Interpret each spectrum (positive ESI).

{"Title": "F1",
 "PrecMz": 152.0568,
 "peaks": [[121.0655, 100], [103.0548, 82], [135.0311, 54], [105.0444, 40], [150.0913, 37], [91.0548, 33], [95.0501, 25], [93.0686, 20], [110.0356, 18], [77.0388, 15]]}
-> Losses from the precursor: NH3 to 135.0311. Composition C5H6N5O+; not identified further. Much of the strong signal is not assigned to this ion. It comes off at 24 s.

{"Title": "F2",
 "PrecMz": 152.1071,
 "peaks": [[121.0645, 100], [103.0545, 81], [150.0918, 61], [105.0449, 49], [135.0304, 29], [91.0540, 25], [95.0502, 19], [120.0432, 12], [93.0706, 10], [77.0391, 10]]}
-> Losses from the precursor: CH5N to 121.0645. Composition C9H14NO+; not identified further. A better scan would help confirm this. It comes off at 25 s.

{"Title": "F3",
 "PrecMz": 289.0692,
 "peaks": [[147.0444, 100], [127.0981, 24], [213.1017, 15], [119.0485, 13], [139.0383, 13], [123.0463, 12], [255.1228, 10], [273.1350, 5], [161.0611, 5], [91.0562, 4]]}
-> Best ion formula, uncertain: C13H14NaO6+. This ion alone may not settle the call. It comes off at 98 s.

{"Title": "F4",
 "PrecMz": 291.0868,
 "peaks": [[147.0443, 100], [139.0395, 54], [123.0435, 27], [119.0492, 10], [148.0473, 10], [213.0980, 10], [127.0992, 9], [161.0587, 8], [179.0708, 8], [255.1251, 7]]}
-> Fragment formulas: 147.0443 C9H7O2+, 139.0395 C7H7O3+, 123.0435 C7H7O2+, 119.0492 C8H7O+. [M+H]+ of C15H14O6; a weak lead is epicatechin, Oc1cc(O)c2c(c1)OC(c1ccc(O)c(O)c1)C(O)C2 or something close to it. It comes off at 103 s.
Possible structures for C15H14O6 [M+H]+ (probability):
epicatechin, Oc1cc(O)c2c(c1)OC(c1ccc(O)c(O)c1)C(O)C2: 42%
Oc1cc(O)c(CC2OC2c2ccc(O)c(O)c2)c(O)c1: 5%
none of these: 53%

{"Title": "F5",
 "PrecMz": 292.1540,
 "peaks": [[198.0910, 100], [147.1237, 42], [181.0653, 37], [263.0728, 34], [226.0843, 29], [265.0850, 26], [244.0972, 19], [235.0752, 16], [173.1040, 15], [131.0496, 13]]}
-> Small ions: 147.1237 C5H15N4O+. It comes off at 197 s.

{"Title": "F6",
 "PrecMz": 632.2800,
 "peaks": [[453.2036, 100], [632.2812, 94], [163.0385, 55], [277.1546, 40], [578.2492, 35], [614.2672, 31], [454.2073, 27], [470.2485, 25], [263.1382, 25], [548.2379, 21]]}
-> Losses from the precursor: 3 H2O to 578.2492. It comes off at 211 s.

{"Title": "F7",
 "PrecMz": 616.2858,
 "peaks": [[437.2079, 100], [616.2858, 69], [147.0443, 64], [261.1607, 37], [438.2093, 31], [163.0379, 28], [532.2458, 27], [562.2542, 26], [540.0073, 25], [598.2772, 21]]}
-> Losses from the precursor: 3 H2O to 562.2542. It comes off at 220 s.

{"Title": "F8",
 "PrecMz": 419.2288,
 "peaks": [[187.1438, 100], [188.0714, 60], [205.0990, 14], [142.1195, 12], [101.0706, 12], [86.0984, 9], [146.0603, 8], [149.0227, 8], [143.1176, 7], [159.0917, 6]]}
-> Assigned ions: 188.0714 C11H10NO2+, 187.1438 C9H19N2O2+. Ion C21H31N4O5+, likely [M+H]+ of C21H30N4O5; structure open. Class: Polypeptides. It comes off at 224 s.
Possible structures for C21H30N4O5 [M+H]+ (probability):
CC(C)CC(NC(=O)C(N)C(C)O)C(=O)NC(Cc1c[nH]c2ccccc12)C(=O)O: 6%
CCC(C)C(NC(=O)C(N)C(C)O)C(=O)NC(Cc1c[nH]c2ccccc12)C(=O)O: 5%
none of these: 89%

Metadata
Source given for the study: food metagenome
Mass spectrometer: maXis
Extract: ethanol-water (19:1)
Material: Grain_mixture_only_brewing
Method: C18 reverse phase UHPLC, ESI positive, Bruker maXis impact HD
Food category: food_source_plant
Setting: solid material, frozen
Study: GFOP - Food - Beverage - Data set 1
Keywords: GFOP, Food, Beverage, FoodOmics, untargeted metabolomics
